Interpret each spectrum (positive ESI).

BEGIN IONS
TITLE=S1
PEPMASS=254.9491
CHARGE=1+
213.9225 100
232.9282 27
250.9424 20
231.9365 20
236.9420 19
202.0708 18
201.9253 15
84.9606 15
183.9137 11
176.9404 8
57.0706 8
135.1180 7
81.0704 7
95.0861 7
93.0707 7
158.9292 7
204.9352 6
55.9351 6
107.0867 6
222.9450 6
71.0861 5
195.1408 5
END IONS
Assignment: Likely inorganic or metal-containing ion. Estimated probability 0.80. Retention 2.6 min.

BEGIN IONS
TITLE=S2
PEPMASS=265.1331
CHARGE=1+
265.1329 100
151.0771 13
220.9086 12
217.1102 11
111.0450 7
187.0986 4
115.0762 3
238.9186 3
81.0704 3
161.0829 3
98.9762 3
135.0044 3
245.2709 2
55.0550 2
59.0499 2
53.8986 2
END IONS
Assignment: Tentative composition C17H17N2O+. Another ion of the same compound would help confirm this. Retention 2.5 min.

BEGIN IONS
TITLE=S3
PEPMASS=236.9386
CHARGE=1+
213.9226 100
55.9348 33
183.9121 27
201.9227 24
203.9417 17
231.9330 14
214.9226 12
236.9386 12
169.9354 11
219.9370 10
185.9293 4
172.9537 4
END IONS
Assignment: Likely inorganic or metal-containing ion. Estimated probability 0.80. Retention 2.5 min.

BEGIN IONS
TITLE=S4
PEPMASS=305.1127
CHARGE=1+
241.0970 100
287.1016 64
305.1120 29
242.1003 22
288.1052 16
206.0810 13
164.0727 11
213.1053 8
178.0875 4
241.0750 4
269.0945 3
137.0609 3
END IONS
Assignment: C15H17N2O5+; most likely C15H16N2O5 as [M+H]+. No structure assigned. Estimated probability 0.82. Retention 2.5 min.
Peak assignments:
305.1120: C15H17N2O5+ precursor
287.1016: C15H15N2O4+ (loss of H2O)
241.0970: C14H13N2O2+ (loss of CH2O2 + H2O)
206.0810: C11H12NO3+ (loss of C4H5NO2)

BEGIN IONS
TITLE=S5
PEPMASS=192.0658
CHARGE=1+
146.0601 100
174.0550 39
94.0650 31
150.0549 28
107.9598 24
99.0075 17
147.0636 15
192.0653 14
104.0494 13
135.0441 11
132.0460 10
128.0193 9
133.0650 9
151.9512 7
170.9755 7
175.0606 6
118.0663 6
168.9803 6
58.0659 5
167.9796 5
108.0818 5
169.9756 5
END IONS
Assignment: C10H10NO3+; most likely C10H9NO3 as [M+H]+. No structure assigned. Estimated probability 0.83. Retention 2.6 min.
Peak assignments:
192.0653: C10H10NO3+ precursor
174.0550: C10H8NO2+ (loss of H2O)
150.0549: C8H8NO2+ (loss of C2H2O)
146.0601: C9H8NO+ (loss of CH2O2)
135.0441: C8H7O2+ (loss of C2H3NO)
133.0650: C9H9O+ (loss of CHNO2)
104.0494: C7H6N+ (loss of C3H4O3)
99.0075: C4H3O3+ (loss of C6H7N)
94.0650: C6H8N+ (loss of C4H2O3)

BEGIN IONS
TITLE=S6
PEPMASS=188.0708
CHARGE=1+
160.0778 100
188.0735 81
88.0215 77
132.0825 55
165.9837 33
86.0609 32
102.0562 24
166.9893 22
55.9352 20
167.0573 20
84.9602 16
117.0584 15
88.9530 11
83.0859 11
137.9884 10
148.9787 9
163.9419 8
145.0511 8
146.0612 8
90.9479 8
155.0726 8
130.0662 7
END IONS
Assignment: Fragments with one fitting formula: 86.0609 C4H8NO+. Retention 2.4 min.

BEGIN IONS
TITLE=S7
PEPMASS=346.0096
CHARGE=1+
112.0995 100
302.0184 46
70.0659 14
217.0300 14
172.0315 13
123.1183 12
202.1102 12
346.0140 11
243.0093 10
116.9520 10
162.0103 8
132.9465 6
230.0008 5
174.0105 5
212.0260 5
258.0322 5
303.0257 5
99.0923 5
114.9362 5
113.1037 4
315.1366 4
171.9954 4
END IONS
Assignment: Likely metal adduct ion. Estimated probability 0.58. Retention 2.4 min.

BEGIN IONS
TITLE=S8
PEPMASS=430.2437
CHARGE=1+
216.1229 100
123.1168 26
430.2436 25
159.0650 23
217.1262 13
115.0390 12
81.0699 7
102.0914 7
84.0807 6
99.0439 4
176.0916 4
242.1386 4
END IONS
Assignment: [M+H]+ of C21H35NO8, probably COC(=O)CCC(=O)OCCN1C(C)(C)CC(OC(=O)CCC(=O)OC)CC1(C)C. Estimated probability 0.78. Retention 2.4 min.
Peak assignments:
430.2436: C21H36NO8+ precursor
216.1229: C10H18NO4+
159.0650: C7H11O4+ (piece *CCOC(=O)CCC(=O)OC)
123.1168: C9H15+
115.0390: C5H7O3+ (piece *C(=O)CCC(=O)OC)
102.0914: C5H12NO+
99.0439: C5H7O2+
84.0807: C5H10N+ tetrahydropyridinium (piperidine type)
81.0699: C6H9+
Structure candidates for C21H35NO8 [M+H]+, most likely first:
COC(=O)CCC(=O)OCCN1C(C)(C)CC(OC(=O)CCC(=O)OC)CC1(C)C 0.78
none of these 0.22

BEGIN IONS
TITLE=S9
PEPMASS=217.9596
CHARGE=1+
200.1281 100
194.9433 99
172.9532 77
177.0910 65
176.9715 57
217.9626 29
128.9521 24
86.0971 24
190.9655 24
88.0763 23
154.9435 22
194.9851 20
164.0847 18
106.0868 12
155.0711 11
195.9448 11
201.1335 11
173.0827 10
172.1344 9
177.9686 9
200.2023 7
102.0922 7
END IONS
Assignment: Likely inorganic or metal-containing ion. Estimated probability 0.80. Retention 2.5 min.

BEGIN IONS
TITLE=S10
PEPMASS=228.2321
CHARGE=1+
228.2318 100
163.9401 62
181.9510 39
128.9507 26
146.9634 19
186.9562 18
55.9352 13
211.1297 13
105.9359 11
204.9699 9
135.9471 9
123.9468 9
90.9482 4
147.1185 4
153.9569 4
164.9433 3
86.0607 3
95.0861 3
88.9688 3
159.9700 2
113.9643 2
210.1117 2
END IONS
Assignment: Likely inorganic or metal-containing ion. Estimated probability 0.80. Retention 2.4 min.

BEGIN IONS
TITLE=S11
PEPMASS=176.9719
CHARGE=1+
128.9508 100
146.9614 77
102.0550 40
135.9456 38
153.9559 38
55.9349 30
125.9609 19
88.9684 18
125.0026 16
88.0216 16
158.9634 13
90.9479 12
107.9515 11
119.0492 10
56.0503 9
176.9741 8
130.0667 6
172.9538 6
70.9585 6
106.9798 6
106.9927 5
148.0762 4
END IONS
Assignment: Likely inorganic or metal-containing ion. Estimated probability 0.80. Retention 2.4 min.

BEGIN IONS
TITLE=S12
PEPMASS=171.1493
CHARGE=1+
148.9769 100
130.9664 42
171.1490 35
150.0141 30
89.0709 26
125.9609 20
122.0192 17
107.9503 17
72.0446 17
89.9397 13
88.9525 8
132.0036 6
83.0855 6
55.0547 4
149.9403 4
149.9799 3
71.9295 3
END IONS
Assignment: Tentative composition C9H19N2O+. This scan alone may not settle the call. Some main peaks are unassigned, so the spectrum may be mixed. Retention 2.6 min.

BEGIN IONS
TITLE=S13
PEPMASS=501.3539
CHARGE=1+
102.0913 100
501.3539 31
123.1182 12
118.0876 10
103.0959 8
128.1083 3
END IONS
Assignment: Tentative formulas, best first: C26H49N2O7+ (score 0.15, explains 40%). Retention 2.6 min.

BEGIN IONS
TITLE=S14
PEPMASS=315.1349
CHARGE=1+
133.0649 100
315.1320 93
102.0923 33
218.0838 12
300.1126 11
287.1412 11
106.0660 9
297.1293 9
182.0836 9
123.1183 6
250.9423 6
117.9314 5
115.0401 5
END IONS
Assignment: Neutral losses: CO to 287.1412. Fragments with one fitting formula: 106.0660 C7H8N+. Retention 2.4 min.

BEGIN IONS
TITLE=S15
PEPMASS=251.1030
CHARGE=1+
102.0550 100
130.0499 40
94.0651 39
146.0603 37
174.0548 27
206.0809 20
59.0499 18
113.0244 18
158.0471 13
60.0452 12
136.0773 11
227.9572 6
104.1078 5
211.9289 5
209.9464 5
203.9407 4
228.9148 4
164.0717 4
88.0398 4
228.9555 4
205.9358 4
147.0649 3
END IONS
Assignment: Tentatively methyl 4-(2-aminophenyl)-2-formamido-4-oxobutanoate, COC(=O)C(CC(=O)c1ccccc1N)NC=O or a related isomer (C12H14N2O4, [M+H]+). Estimated probability 0.51. Retention 2.5 min.
Peak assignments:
206.0809: C11H12NO3+ (loss of CH3NO)
174.0548: C10H8NO2+ (loss of C2H7NO2)
158.0471: C9H6N2O+•
146.0603: C9H8NO+
130.0499: C5H8NO3+
102.0550: C4H8NO2+
94.0651: C6H8N+
60.0452: C2H6NO+
59.0499: C3H7O+
Structure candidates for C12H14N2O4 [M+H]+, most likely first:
methyl 4-(2-aminophenyl)-2-formamido-4-oxobutanoate, COC(=O)C(CC(=O)c1ccccc1N)NC=O 0.34
none of these 0.66

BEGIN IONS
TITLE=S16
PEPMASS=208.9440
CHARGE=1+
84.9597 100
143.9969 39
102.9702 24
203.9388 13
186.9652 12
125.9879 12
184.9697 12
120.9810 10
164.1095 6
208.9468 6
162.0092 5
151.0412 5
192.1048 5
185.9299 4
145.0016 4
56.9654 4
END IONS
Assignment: Likely inorganic or metal-containing ion. Estimated probability 0.80. Retention 2.4 min.

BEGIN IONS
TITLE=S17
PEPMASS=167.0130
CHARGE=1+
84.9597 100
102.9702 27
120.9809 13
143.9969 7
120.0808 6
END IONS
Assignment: Likely inorganic or metal-containing ion. Estimated probability 0.80. Retention 2.5 min.

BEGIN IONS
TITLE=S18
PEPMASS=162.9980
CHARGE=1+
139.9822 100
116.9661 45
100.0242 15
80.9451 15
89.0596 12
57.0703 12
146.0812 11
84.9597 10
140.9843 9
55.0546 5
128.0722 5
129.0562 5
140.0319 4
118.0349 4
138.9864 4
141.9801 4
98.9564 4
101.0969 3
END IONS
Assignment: Likely inorganic or metal-containing ion. This scan alone may not settle the call. Estimated probability 0.78. Retention 2.5 min.

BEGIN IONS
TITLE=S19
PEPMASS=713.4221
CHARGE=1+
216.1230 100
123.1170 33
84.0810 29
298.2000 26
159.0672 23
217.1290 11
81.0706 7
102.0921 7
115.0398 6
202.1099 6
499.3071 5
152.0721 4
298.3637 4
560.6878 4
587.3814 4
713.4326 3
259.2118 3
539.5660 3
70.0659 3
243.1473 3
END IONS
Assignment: Tentative composition C36H61N2O12+. Estimated probability 0.67. Retention 2.5 min.
Peak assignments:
298.2000: C16H28NO4+
216.1230: C10H18NO4+
159.0672: C10H9NO+•
123.1170: C9H15+
115.0398: C5H7O3+
102.0921: C5H12NO+
84.0810: C5H10N+
81.0706: C6H9+

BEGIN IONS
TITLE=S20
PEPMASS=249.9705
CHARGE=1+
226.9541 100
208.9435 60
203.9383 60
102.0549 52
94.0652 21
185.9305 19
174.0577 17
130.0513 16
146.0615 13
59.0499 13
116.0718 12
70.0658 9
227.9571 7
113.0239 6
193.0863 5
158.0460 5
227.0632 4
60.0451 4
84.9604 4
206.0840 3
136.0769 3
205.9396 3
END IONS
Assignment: Reads as iron adduct ion (FeC5H10N2O4S+). Estimated probability 0.63. Retention 2.5 min.

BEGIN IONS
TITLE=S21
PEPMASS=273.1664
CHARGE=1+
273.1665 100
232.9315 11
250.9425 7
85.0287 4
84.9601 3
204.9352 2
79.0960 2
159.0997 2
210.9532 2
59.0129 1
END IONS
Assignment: Likely inorganic or metal-containing ion. Estimated probability 0.80. Retention 2.4 min.

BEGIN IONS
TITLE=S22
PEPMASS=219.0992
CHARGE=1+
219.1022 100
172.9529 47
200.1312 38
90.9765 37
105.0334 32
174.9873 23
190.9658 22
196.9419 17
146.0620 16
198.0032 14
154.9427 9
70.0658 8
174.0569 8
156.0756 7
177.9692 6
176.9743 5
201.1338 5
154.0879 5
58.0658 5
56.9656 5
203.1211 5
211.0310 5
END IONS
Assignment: Fragments with one fitting formula: 70.0658 C4H8N+, 58.0658 C3H8N+. Possible markers: 70.0658 (proline immonium). Retention 2.4 min.

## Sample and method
Source: Homo sapiens
MS platform: Q Exactive
Preparation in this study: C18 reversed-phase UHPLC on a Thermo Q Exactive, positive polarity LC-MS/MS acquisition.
Material: blood plasma
Method: C18 RP-UHPLC, positive mode, Q Exactive
Study: ONR HumanStudy
